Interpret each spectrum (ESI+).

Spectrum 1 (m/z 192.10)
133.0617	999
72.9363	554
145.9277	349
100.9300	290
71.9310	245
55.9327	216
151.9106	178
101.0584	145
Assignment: Reads as inorganic or metal-containing ion. This scan alone may not settle the call. Estimated probability 0.78. tR 7.8 min.

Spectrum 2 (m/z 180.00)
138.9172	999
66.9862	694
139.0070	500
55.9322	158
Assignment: Reads as inorganic or metal-containing ion. This scan alone may not settle the call. Estimated probability 0.78. tR 7.8 min.

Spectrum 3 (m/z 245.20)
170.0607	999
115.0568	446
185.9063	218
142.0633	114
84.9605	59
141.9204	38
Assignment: Reads as inorganic or metal-containing ion. This scan alone may not settle the call. Estimated probability 0.78. tR 7.8 min.

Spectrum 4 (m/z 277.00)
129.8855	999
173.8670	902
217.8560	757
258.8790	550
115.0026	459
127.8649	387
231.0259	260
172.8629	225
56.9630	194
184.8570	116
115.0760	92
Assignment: Reads as inorganic or metal-containing ion. This scan alone may not settle the call. Estimated probability 0.78. tR 7.8 min.

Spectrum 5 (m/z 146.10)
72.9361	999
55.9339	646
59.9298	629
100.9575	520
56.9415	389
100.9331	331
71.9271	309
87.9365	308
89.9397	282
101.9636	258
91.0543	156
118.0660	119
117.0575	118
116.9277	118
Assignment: Reads as inorganic or metal-containing ion. Estimated probability 0.80. tR 7.8 min.

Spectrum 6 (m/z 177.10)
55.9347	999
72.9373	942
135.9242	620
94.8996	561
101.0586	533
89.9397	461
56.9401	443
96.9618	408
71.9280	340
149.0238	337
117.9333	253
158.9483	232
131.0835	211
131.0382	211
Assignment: Reads as inorganic or metal-containing ion. This scan alone may not settle the call. Estimated probability 0.78. tR 7.8 min.

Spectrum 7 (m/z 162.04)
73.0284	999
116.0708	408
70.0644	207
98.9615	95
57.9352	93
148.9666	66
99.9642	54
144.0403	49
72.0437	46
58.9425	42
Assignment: No confident formula. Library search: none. tR 7.8 min.

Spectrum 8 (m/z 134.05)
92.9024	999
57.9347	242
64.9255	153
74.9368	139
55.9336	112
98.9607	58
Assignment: Reads as inorganic or metal-containing ion. Estimated probability 0.80. tR 7.8 min.

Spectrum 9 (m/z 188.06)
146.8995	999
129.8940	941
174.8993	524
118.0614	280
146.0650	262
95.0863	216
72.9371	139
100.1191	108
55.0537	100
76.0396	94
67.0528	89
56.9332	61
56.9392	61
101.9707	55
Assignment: Reads as inorganic or metal-containing ion. Estimated probability 0.80. tR 7.8 min.

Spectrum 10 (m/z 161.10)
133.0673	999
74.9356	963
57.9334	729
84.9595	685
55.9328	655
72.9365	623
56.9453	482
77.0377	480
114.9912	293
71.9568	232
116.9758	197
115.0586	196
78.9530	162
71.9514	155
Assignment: Reads as inorganic or metal-containing ion. This scan alone may not settle the call. Estimated probability 0.78. tR 7.8 min.

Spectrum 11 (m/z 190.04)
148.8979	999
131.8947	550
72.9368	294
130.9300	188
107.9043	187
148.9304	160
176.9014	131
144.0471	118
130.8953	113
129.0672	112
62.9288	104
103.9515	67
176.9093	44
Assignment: Reads as inorganic or metal-containing ion. Estimated probability 0.80. tR 7.8 min.

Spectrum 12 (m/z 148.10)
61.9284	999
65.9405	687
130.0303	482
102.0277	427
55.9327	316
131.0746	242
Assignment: Reads as inorganic or metal-containing ion. This scan alone may not settle the call. Estimated probability 0.78. tR 7.8 min.

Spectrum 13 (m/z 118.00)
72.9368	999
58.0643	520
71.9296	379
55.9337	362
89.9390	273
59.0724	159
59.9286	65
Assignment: Reads as inorganic or metal-containing ion. Estimated probability 0.80. tR 7.8 min.

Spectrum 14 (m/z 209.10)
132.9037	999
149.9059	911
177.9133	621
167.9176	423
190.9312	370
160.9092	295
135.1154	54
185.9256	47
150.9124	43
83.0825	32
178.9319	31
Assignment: Reads as inorganic or metal-containing ion. Estimated probability 0.80. tR 7.8 min.

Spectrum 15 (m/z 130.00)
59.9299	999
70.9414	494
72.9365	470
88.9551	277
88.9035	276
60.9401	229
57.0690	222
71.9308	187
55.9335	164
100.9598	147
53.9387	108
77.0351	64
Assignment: Reads as inorganic or metal-containing ion. This scan alone may not settle the call. Estimated probability 0.78. tR 7.8 min.

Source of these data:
Species: Mus musculus
Mass spectrometer: ABI Sciex 5600 TripleTOF
Material: serum
Genotype: wild type
Treatment: PCB126
Run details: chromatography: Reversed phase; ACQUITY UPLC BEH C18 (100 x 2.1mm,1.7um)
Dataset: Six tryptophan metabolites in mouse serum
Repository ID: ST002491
